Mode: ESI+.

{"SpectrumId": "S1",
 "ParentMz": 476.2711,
 "msms": [[59.0751, 0.04], [415.2334, 0.07], [433.2344, 0.23, "C19H39NaO7P+ (C2H5N lost)"], [459.2699, 0.07], [476.2655, 1.00], [476.2716, 0.69, "C21H44NNaO7P+ (precursor)"]]}
Interpretation: Probably LPE 16:0, C21H44NO7P, as [M+Na]+. A better scan would help confirm this. Estimated probability 0.74. tR 3.0 min.

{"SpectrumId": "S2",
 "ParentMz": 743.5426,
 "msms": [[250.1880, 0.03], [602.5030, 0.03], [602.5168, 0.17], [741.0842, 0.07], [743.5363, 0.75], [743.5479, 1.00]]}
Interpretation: Probably PE 36:3, C41H76NO8P, as [M+H]+. What was isolated is the M+1 isotope of that ion. Estimated probability 0.71. tR 9.8 min.

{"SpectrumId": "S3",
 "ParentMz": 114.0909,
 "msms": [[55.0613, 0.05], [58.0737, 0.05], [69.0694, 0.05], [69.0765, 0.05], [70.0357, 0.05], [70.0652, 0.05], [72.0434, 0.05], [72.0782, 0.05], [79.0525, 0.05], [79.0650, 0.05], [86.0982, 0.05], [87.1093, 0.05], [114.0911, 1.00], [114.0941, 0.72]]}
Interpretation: Tentative composition C6H12NO+. tR 15.2 min.

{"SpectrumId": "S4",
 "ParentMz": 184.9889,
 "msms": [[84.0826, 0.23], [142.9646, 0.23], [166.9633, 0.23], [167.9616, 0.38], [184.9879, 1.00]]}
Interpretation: Reads as inorganic or metal-containing ion. Estimated probability 0.80. tR 17.9 min.

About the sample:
Species: Homo sapiens
Preparation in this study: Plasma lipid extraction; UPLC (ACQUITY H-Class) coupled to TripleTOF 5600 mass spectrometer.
Material: plasma
Clinical group: cervical cancer
Dataset: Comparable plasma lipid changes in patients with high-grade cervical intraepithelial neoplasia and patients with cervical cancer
